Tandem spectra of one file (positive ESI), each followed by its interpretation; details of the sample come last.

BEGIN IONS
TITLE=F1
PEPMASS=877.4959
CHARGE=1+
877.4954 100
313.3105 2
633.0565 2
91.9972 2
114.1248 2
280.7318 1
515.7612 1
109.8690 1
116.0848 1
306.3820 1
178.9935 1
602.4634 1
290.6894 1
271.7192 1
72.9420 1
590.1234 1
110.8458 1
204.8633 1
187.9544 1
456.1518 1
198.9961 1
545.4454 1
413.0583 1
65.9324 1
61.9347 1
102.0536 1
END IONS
Ion formula probably C38H78NaO20+. This ion alone may not settle the call. Retention time: 8.7 min.

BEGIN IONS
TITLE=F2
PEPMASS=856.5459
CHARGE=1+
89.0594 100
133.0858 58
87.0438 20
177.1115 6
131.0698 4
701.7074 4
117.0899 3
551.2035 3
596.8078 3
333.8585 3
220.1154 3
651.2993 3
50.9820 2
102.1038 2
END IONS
Ion formula probably C38H82NO19+. (p = 0.66). Retention time: 8.5 min.
Possible structures for C38H78O19 [M+NH4]+ (probability): CCC(CO)(COCCOCCOCCOCCOCCOCCOCCOCCO)COCCOCCOCCOCCOCCOCCOCCOCCO (in silico) 8%; OCCOCCOCCOCCOCCOCCOCCOCCOCCCCOCCOCCOCCOCCOCCOCCOCCOCCOCCO 4%; something else 88%
Peak formulas, by exact mass: 177.1115 C8H17O4+; 133.0858 C6H13O3+; 89.0594 C4H9O2+; 87.0438 C4H7O2+

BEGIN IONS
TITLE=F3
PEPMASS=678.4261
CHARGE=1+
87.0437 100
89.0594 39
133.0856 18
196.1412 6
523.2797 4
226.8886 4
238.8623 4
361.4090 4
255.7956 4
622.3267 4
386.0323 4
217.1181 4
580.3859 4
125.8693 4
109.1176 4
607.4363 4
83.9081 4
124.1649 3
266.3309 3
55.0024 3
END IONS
Ion formula probably C30H64NO15+. This ion alone may not settle the call. (p = 0.59). Retention time: 8.7 min.
Peak formulas, by exact mass: 133.0856 C6H13O3+; 89.0594 C4H9O2+; 87.0437 C4H7O2+

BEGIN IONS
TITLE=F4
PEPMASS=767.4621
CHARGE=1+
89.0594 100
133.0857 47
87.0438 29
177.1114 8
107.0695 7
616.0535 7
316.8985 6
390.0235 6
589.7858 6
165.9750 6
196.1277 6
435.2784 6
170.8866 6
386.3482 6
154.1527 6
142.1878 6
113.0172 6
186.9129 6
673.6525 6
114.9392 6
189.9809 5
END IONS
[M+H]+ of C34H70O18, probably HO-PEG17-OH, OCCOCCOCCOCCOCCOCCOCCOCCOCCOCCOCCOCCOCCOCCOCCOCCOCCO. Likely class: Organooxygen compounds. This scan alone may not settle the call. (p = 0.75). Retention time: 8.3 min.
Possible structures for C34H70O18 [M+H]+ (probability): HO-PEG17-OH, OCCOCCOCCOCCOCCOCCOCCOCCOCCOCCOCCOCCOCCOCCOCCOCCOCCO 75%; something else 25%
Peak formulas, by exact mass: 177.1114 C8H17O4+ from *CCOCCOCCOCCO; 133.0857 C6H13O3+ from *CCOCCOCCO; 107.0695 C4H11O3+ from *OCCOCCO; 89.0594 C4H9O2+ from *CCOCCO; 87.0438 C4H7O2+

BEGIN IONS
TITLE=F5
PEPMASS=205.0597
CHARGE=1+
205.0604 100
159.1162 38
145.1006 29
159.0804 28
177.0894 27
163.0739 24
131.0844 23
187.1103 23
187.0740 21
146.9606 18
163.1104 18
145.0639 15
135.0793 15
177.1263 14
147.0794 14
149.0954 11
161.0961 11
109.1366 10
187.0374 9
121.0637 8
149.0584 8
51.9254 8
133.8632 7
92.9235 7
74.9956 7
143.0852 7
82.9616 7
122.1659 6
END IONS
The ion is C6H15NaO4P+. This ion alone may not settle the call. Retention time: 7.6 min.

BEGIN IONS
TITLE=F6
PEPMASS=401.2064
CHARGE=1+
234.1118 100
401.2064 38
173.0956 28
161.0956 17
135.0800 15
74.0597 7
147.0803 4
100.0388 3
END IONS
C22H29N2O5+; most likely C22H28N2O5 as [M+H]+. No structure assigned. (p = 0.88). Retention time: 8.6 min.
Possible structures for C22H28N2O5 [M+H]+ (probability): CC(Cc1ccc(OCC2CNC(=O)O2)cc1)NCC(O)COc1ccccc1 (in silico) 20%; something else 80%
Peak formulas, by exact mass: 401.2064 precursor; 234.1118 C13H16NO3+; 173.0956 C12H13O+; 161.0956 C11H13O+; 147.0803 C10H11O+; 135.0800 C9H11O+; 74.0597 C3H8NO+

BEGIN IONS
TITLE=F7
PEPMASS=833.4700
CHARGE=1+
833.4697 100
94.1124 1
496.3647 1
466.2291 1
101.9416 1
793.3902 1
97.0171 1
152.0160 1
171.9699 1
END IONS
Ion formula probably C36H74NaO19+. This ion alone may not settle the call. Retention time: 8.5 min.

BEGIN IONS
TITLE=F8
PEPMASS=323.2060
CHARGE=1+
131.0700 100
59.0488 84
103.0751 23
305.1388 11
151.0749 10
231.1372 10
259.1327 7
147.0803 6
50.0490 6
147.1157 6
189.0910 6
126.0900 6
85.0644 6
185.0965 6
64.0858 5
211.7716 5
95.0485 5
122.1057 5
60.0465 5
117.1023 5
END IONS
C15H31O7+; most likely C15H30O7 as [M+H]+. No structure assigned. (p = 0.84). Retention time: 8.7 min.
Peak formulas, by exact mass: 151.0749 C9H11O2+; 147.1157 C11H15+; 147.0803 C10H11O+; 131.0700 C6H11O3+; 103.0751 C5H11O2+; 95.0485 C6H7O+; 85.0644 C5H9O+; 59.0488 C3H7O+

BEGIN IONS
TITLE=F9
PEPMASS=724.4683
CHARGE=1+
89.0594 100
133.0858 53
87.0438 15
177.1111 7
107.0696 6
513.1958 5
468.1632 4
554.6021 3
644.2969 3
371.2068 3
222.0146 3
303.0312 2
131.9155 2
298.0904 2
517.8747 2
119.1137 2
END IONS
Ion formula probably C32H70NO16+. (p = 0.59). Retention time: 7.9 min.
Possible structures for C32H66O16 [M+NH4]+ (probability): OCCOCCOCCOCCOCCOCCOCCOCCCCOCCOCCOCCOCCOCCOCCOCCO (in silico) 11%; CCOCCOCCOCCOCCOCCOCCOCCOCCOCCOCCOCCOCCOCCOCCOCCO 4%; something else 85%
Peak formulas, by exact mass: 177.1111 C8H17O4+; 133.0858 C6H13O3+; 107.0696 C4H11O3+; 89.0594 C4H9O2+; 87.0438 C4H7O2+

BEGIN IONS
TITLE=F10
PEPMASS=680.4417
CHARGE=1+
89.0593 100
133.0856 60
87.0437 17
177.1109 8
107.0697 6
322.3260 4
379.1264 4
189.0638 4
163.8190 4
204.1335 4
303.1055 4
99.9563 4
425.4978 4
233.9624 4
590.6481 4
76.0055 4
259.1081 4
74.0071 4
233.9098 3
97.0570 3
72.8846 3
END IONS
Tentatively OCCOCCOCCOCCOCCOCCOCCCCOCCOCCOCCOCCOCCOCCOCCO or a related isomer (C30H62O15, [M+NH4]+). Likely class: Organooxygen compounds. (p = 0.52). Retention time: 7.6 min.
Possible structures for C30H62O15 [M+NH4]+ (probability): CCOCCOCCOCCOCCOCCOCCOCCOCCOCCOCCOCCOCCOCCOCCO 30%; OCCOCCOCCOCCOCCOCCOCCCCOCCOCCOCCOCCOCCOCCOCCO 17%; something else 53%
Peak formulas, by exact mass: 177.1109 C8H17O4+; 133.0856 C6H13O3+; 107.0697 C4H11O3+; 89.0593 C4H9O2+; 87.0437 C4H7O2+

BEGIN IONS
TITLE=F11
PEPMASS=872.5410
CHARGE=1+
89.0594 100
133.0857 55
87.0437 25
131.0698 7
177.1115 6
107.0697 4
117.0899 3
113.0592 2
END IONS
[M+NH4]+ of C38H78O20, probably OCCOCCOCCOCCOCCOCCOCCOCCOCCOCCOCCOCCOCCOCCOCCOCCOCCOCCOCCO. Likely class: Organooxygen compounds. (p = 0.73). Retention time: 8.7 min.
Possible structures for C38H78O20 [M+NH4]+ (probability): OCCOCCOCCOCCOCCOCCOCCOCCOCCOCCOCCOCCOCCOCCOCCOCCOCCOCCOCCO 73%; something else 27%
Peak formulas, by exact mass: 177.1115 C8H17O4+ from *CCOCCOCCOCCO; 133.0857 C6H13O3+ from *CCOCCOCCO; 131.0698 C6H11O3+; 107.0697 C4H11O3+ from *OCCOCCO; 89.0594 C4H9O2+ from *CCOCCO; 87.0437 C4H7O2+

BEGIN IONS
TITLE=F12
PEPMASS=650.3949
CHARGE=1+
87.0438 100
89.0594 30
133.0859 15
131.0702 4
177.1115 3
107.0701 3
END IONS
[M+NH4]+ of C28H56O15, probably CC(=O)OCCOCCOCCOCCOCCOCCOCCOCCOCCOCCOCCOCCOCCO. Likely class: Carboxylic acids and derivatives. (p = 0.75). Retention time: 8.6 min.
Possible structures for C28H56O15 [M+NH4]+ (probability): CC(=O)OCCOCCOCCOCCOCCOCCOCCOCCOCCOCCOCCOCCOCCO 75%; something else 25%
Peak formulas, by exact mass: 133.0859 C6H13O3+; 89.0594 C4H9O2+; 87.0438 C4H7O2+

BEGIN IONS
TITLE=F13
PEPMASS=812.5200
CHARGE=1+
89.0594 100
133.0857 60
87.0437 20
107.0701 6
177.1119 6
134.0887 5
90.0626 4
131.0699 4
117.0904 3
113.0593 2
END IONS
C36H78NO18+; most likely C36H74O18 as [M+NH4]+. No structure assigned. Likely class: Organooxygen compounds. (p = 0.88). Retention time: 8.3 min.
Possible structures for C36H74O18 [M+NH4]+ (probability): CCC(COCCOCCOCCOCCOCCO)(COCCOCCOCCOCCOCCO)COCCOCCOCCOCCOCCO 30%; CCC(COCCOCCOCCOCCO)(COCCOCCOCCOCCO)COCCOCCOCCOCCOCCOCCOCCO (in silico) 5%; CCC(CO)(COCCOCCOCCOCCOCCOCCOCCO)COCCOCCOCCOCCOCCOCCOCCOCCO (in silico) 4%; something else 61%
Peak formulas, by exact mass: 177.1119 C8H17O4+; 133.0857 C6H13O3+; 131.0699 C6H11O3+; 107.0701 C4H11O3+; 89.0594 C4H9O2+; 87.0437 C4H7O2+

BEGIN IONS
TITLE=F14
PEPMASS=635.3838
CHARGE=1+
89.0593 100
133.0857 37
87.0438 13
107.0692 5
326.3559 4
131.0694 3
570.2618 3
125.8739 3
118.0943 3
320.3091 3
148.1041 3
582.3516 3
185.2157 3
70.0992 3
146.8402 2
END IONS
[M+H]+ of C28H58O15; best candidate, uncertain: HO-PEG14-OH, OCCOCCOCCOCCOCCOCCOCCOCCOCCOCCOCCOCCOCCOCCO. (p = 0.59). Retention time: 7.6 min.
Possible structures for C28H58O15 [M+H]+ (probability): HO-PEG14-OH, OCCOCCOCCOCCOCCOCCOCCOCCOCCOCCOCCOCCOCCOCCO 59%; something else 41%
Peak formulas, by exact mass: 133.0857 C6H13O3+; 107.0692 C4H11O3+; 89.0593 C4H9O2+; 87.0438 C4H7O2+

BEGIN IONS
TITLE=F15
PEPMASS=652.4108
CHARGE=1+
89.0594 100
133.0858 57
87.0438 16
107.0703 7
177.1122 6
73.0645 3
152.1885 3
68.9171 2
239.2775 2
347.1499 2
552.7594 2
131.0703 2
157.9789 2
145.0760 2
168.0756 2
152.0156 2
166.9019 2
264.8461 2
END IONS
[M+NH4]+ of C28H58O15, probably HO-PEG14-OH, OCCOCCOCCOCCOCCOCCOCCOCCOCCOCCOCCOCCOCCOCCO. Likely class: Organooxygen compounds. (p = 0.85). Retention time: 8.2 min.
Possible structures for C28H58O15 [M+NH4]+ (probability): HO-PEG14-OH, OCCOCCOCCOCCOCCOCCOCCOCCOCCOCCOCCOCCOCCOCCO 85%; something else 15%
Peak formulas, by exact mass: 177.1122 C8H17O4+ from *CCOCCOCCOCCO; 133.0858 C6H13O3+ from *CCOCCOCCO; 107.0703 C4H11O3+ from *OCCOCCO; 89.0594 C4H9O2+ from *CCOCCO; 87.0438 C4H7O2+

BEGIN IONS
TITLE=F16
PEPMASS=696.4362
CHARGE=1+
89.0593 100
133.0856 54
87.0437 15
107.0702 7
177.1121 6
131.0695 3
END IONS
[M+NH4]+ of C30H62O16, probably HO-PEG15-OH, OCCOCCOCCOCCOCCOCCOCCOCCOCCOCCOCCOCCOCCOCCOCCO. (p = 0.89). Retention time: 7.7 min.
Possible structures for C30H62O16 [M+NH4]+ (probability): HO-PEG15-OH, OCCOCCOCCOCCOCCOCCOCCOCCOCCOCCOCCOCCOCCOCCOCCO 89%; something else 11%
Peak formulas, by exact mass: 177.1121 C8H17O4+ from *CCOCCOCCOCCO; 133.0856 C6H13O3+ from *CCOCCOCCO; 107.0702 C4H11O3+ from *OCCOCCO; 89.0593 C4H9O2+ from *CCOCCO; 87.0437 C4H7O2+

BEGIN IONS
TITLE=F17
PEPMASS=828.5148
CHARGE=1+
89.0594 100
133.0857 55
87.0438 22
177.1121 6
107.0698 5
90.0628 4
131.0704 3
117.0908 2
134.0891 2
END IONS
[M+NH4]+ of C36H74O19; best candidate, uncertain: OCCOCCOCCOCCOCCOCCOCCOCCOCCOCCOCCOCCOCCOCCOCCOCCOCCOCCO. (p = 0.70). Retention time: 8.5 min.
Possible structures for C36H74O19 [M+NH4]+ (probability): OCCOCCOCCOCCOCCOCCOCCOCCOCCOCCOCCOCCOCCOCCOCCOCCOCCOCCO 70%; something else 30%
Peak formulas, by exact mass: 177.1121 C8H17O4+; 133.0857 C6H13O3+; 107.0698 C4H11O3+; 89.0594 C4H9O2+; 87.0438 C4H7O2+

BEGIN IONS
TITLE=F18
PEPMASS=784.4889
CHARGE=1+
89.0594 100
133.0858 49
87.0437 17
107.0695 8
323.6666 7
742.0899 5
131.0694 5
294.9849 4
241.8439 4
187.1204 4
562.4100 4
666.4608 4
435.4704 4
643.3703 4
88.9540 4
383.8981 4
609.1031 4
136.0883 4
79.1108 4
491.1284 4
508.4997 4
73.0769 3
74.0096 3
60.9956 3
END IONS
[M+NH4]+ of C34H70O18, probably HO-PEG17-OH, OCCOCCOCCOCCOCCOCCOCCOCCOCCOCCOCCOCCOCCOCCOCCOCCOCCO. Likely class: Organooxygen compounds. (p = 0.83). Retention time: 8.2 min.
Possible structures for C34H70O18 [M+NH4]+ (probability): HO-PEG17-OH, OCCOCCOCCOCCOCCOCCOCCOCCOCCOCCOCCOCCOCCOCCOCCOCCOCCO 83%; something else 17%
Peak formulas, by exact mass: 133.0858 C6H13O3+ from *CCOCCOCCO; 131.0694 C6H11O3+; 107.0695 C4H11O3+ from *OCCOCCO; 89.0594 C4H9O2+ from *CCOCCO; 87.0437 C4H7O2+

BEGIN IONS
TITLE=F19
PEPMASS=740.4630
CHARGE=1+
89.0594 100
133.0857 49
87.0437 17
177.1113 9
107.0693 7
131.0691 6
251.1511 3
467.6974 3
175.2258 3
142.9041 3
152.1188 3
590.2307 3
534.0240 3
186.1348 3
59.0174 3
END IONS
[M+NH4]+ of C32H66O17, probably HO-PEG16-OH, OCCOCCOCCOCCOCCOCCOCCOCCOCCOCCOCCOCCOCCOCCOCCOCCO. (p = 0.83). Retention time: 8.1 min.
Possible structures for C32H66O17 [M+NH4]+ (probability): HO-PEG16-OH, OCCOCCOCCOCCOCCOCCOCCOCCOCCOCCOCCOCCOCCOCCOCCOCCO 83%; something else 17%
Peak formulas, by exact mass: 177.1113 C8H17O4+ from *CCOCCOCCOCCO; 133.0857 C6H13O3+ from *CCOCCOCCO; 131.0691 C6H11O3+; 107.0693 C4H11O3+ from *OCCOCCO; 89.0594 C4H9O2+ from *CCOCCO; 87.0437 C4H7O2+

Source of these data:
Source given for the study: environmental samples
Acquired on: Q Exactive
Preparation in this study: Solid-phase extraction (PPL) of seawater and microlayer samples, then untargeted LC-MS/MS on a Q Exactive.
Run details: extract: solid-phase extraction (PPL); setting: seaspray mesocosm; material: sea surface microlayer
Title: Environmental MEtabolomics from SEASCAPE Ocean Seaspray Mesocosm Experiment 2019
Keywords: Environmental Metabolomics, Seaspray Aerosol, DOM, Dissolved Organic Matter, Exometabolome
